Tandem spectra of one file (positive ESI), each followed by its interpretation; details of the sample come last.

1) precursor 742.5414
tall [>30%]: 184.0733,601.5195 [C39H69O4+],603.5328 [C39H71O4+],604.5378,605.5471 [C39H73O4+]
medium [5-30%]: 95.0828,160.9967,164.0204,204.1091,265.2545,551.5050,599.5259,602.5400,696.4602
ID: Ion formula probably C41H77NO8P+. RT 7.7 min.

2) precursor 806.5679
tall [>30%]: 184.0726
medium [5-30%]: 185.0746,191.0124,204.0824,206.0276,265.2493 [C18H33O+],266.2849 [C18H36N+],279.2287 [C18H31O2+],312.0343,333.0084,433.0075,484.0321,495.1555,806.5698 [C46H81NO8P+ precursor]
ID: Probably PC 38:6, C46H80NO8P, as [M+H]+. RT 7.8 min.

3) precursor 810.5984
tall [>30%]: 184.0725
medium [5-30%]: 146.9806,183.1172 [C14H15+],185.0744,186.0740 [C8H12NO4+],750.5090,810.5985 [C46H85NO8P+ precursor]
short [<5%]: 86.1015,207.9969,474.3715,551.5020 [C35H67O4+],749.5112,807.5551,808.5705
ID: Ion C46H85NO8P+, likely [M+H]+ of C46H84NO8P; structure open. Class: Glycerophospholipids. RT 8.0 min.

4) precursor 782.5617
tall [>30%]: 184.0722
medium [5-30%]: 123.1184,165.1265 [C11H17O+],185.0809 [C9H13O4+],210.0243,328.8102,498.7049,522.4962,597.4779,598.5182 [C39H68NO3+],600.5073,660.9938,687.6246,779.4962
ID: A weak lead: PC 36:4, C44H80NO8P, [M+H]+. This scan alone may not settle the call. RT 7.1 min.

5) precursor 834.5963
tall [>30%]: 184.0722
medium [5-30%]: 86.0941,146.9824 [C4H4O4P+],185.0782,260.1122,267.2782,419.2732,577.5218,613.7966,649.5266,650.5177,774.5554,832.5759,834.5846
ID: Probably PC 40:6, C48H84NO8P, as [M+H]+. RT 9.9 min.

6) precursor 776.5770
tall [>30%]: 184.0720
medium [5-30%]: 75.9440,113.1325 [C8H17+],138.0549 [C7H8NO2+],164.0069,185.0763,185.9906,187.0793,252.2664 [C17H34N+],339.2950,422.9977,458.8965,592.3769,630.0414
ID: A weak lead: PC 34:1;O, C42H82NO9P, [M+H]+. This scan alone may not settle the call. RT 7.8 min.

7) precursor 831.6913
tall [>30%]: 184.0737
medium [5-30%]: 104.1118,135.0030,137.0594 [C8H9O2+],185.0745,282.2795 [C18H36NO+],288.9446,481.2195,551.5291,559.9111,573.9872,634.5851,649.5024,691.6679 [C44H87N2O3+]
ID: A weak lead: SM 42:0;O4, C47H97N2O8P, [M+H-H2O]+. This scan alone may not settle the call. RT 7.0 min.

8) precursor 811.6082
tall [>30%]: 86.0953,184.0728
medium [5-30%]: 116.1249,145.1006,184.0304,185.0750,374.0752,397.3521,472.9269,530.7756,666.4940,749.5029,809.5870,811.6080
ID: Fragments with one fitting formula: 145.1006 C11H13+, 86.0953 C5H12N+. RT 7.1 min.

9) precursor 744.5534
tall [>30%]: 184.0725
medium [5-30%]: 111.0762,247.2497,308.2943 [C20H38NO+],339.2915,376.2468 [C22H34NO4+],376.7019,479.3204,601.5204 [C39H69O4+],602.5208 [C35H73NO4P+],603.5340 [C39H71O4+],604.5348,605.5469 [C39H73O4+],606.5549
ID: Ion formula probably C41H79NO8P+. Class: Glycerophospholipids. RT 7.8 min.

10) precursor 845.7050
tall [>30%]: 184.0723
medium [5-30%]: 176.0608,185.0745,211.0453 [C5H12N2O5P+],233.1017,268.7820,284.0392,317.0617,661.6135 [C43H81O4+],662.6046 [C42H80NO4+],725.5604,808.0173,810.6136,845.7050 [C48H98N2O7P+ precursor]
ID: Ion formula probably C48H98N2O7P+. This scan alone may not settle the call. RT 7.8 min.

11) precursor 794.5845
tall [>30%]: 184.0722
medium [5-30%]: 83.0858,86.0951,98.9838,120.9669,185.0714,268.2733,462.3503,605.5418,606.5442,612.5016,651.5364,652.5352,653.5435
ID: Fragments with one fitting formula: 86.0951 C5H12N+, 83.0858 C6H11+. RT 9.3 min.

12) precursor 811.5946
tall [>30%]: 184.0716
medium [5-30%]: 80.0572,95.0873,126.9459,136.0373,146.9791,162.0526,293.1735 [C17H25O4+],346.0287,347.0315,517.1163,609.7896,688.9832,752.5439
ID: Ion formula probably C45H84N2O8P+. RT 6.8 min.

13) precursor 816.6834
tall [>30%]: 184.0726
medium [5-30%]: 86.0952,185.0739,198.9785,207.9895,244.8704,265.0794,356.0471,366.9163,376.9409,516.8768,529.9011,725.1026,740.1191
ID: Probably PC O-39:1, C47H94NO7P, as [M+H]+. RT 6.9 min.

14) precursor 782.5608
tall [>30%]: 184.0717
medium [5-30%]: 86.0934,135.1116,156.8020,183.9335,337.2685,371.2623,597.4852,598.4948,599.4969,647.8537,666.4836,722.5540,725.5640
ID: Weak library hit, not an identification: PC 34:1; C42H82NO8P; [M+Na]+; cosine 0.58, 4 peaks. Fragments with one fitting formula: 135.1116 C5H15N2O2+. RT 7.6 min.

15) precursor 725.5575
tall [>30%]: 184.0730,185.0760
medium [5-30%]: 95.0857 [C7H11+],125.1315 [C9H17+],146.9797,186.0771,189.1705,337.2752,390.2711,542.4918 [C36H64NO2+],544.4982,599.5102,666.4775 [C38H69NO6P+ (loss of C3H9N)],668.5024 [C38H71NO6P+ (loss of C3H7N)]
ID: Probably SM 36:4;O2, C41H77N2O6P, as [M+H]+. RT 9.0 min.

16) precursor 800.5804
tall [>30%]: 184.0723
medium [5-30%]: 545.2415,655.1286,661.6071,754.5895,782.5671 [C44H81NO8P+ (loss of H2O)],784.5820,785.5779,796.6016,797.5664,797.6111,798.6242,800.5696 [C44H83NO9P+ precursor],800.5764 [C44H83NO9P+ precursor]
ID: A weak lead: PC 36:3;O, C44H82NO9P, [M+H]+. RT 9.4 min.

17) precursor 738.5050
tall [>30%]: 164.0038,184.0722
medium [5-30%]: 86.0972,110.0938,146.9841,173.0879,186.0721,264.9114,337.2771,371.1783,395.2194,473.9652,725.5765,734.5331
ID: Ion C41H73NO8P+, likely [M+H]+ of C41H72NO8P; structure open. RT 7.7 min.

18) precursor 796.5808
tall [>30%]: 184.0738
medium [5-30%]: 93.0686 [C7H9+],185.0739,264.2645,369.3497 [C27H45+],390.3144,522.5509,620.5723,623.4924,650.4518 [C37H65NO6P+],651.5287,739.5225 [C42H76O8P+ (loss of C3H7N)],783.5748,794.5984
ID: Ion formula probably C45H83NO8P+. RT 8.8 min.

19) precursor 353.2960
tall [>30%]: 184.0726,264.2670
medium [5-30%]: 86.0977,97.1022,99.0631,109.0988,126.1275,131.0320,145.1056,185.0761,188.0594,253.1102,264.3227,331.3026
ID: Fragments with one fitting formula: 126.1275 C8H16N+, 97.1022 C7H13+. RT 8.6 min.

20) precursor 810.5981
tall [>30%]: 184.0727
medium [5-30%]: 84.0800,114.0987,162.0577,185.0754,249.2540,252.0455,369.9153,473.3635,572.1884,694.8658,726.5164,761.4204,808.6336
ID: Probably PC 38:4, C46H84NO8P, as [M+H]+. RT 6.9 min.

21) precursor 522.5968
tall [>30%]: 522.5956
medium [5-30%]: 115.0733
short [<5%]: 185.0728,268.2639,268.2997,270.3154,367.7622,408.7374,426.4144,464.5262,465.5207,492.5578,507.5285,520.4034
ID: Ion formula probably C36H76N+. RT 9.7 min.

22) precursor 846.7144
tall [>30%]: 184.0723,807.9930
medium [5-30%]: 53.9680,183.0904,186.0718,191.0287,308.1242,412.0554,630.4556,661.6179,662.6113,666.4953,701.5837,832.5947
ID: A weak lead: PC O-40:2, C48H94NO7P, [M+NH4]+. The selected precursor is its M+1 isotope peak. RT 7.8 min.

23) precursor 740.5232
tall [>30%]: 164.0084,184.0726,599.4979 [C39H67O4+],601.5214 [C39H69O4+],603.5372 [C39H71O4+]
medium [5-30%]: 95.0844 [C7H11+],109.0990,146.9816,185.0745,186.0752,263.2327,264.2743,602.5253,738.4955
ID: Ion formula probably C41H75NO8P+. Class: Glycerophospholipids. RT 8.6 min.

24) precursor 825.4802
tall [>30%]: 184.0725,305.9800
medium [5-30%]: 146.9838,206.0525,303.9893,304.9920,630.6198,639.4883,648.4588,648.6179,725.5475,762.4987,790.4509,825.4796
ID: No confident match or formula. RT 9.7 min.

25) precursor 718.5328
tall [>30%]: 184.0723,575.5024 [C37H67O4+],577.5147 [C37H69O4+],578.5165
medium [5-30%]: 121.0997 [C9H13+],129.0464,156.0164,189.0885,219.2144,308.3093,337.2707 [C21H37O3+],574.5112,576.1371,578.6136
ID: Ion formula probably C39H77NO8P+. RT 7.3 min.

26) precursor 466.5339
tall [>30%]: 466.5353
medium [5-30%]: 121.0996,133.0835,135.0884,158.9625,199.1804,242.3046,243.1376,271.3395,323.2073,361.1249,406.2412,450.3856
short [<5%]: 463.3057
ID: Ion formula probably C32H68N+. This scan alone may not settle the call. RT 9.9 min.

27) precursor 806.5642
tall [>30%]: 146.9798,184.0726
medium [5-30%]: 185.0744,266.9920,283.9977,621.4755,625.5126,627.5217,749.5087 [C43H74O8P+ (loss of C3H7N)],750.5156,751.5256 [C43H76O8P+ (loss of C3H5N)],804.5451,804.5530,806.5577
ID: Probably PC 38:6, C46H80NO8P, as [M+H]+. RT 9.7 min.

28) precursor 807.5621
tall [>30%]: 184.0715
medium [5-30%]: 146.9829 [C4H4O4P+],152.0027,184.1085 [C6H19NO3P+],239.2356 [C16H31O+],371.3388 [C25H43N2+],461.0110,503.3454,523.3050,603.5446,605.5239,624.5052,671.4706,749.5477 [C44H78O7P+ (loss of CH2N2O)]
ID: Ion formula probably C45H80N2O8P+. RT 7.4 min.

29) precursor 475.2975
tall [>30%]: 251.0458 [C12H12O4P+],307.1077 [C16H20O4P+],363.1706 [C20H28O4P+]
medium [5-30%]: 95.0583,162.0450,175.0127,184.0723,232.0951,252.0404,253.0533,269.0655,308.1072,364.1665,419.2396
ID: Ion formula probably C28H44O4P+. RT 8.3 min.
Chance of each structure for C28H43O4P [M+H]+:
0.17 bis(2,4-ditert-butylphenyl) hydrogen phosphate, CC(C)(C)c1ccc(OP(=O)(O)Oc2ccc(C(C)(C)C)cc2C(C)(C)C)c(C(C)(C)C)c1
0.13 CC(C)(C)CC(C)(C)c1ccc(OP(=O)(O)Oc2ccc(C(C)(C)CC(C)(C)C)cc2)cc1
0.70 other

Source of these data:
Instrument: maXis
This injection: run type: blank
Data set: 3D WinCF Tubes
Repository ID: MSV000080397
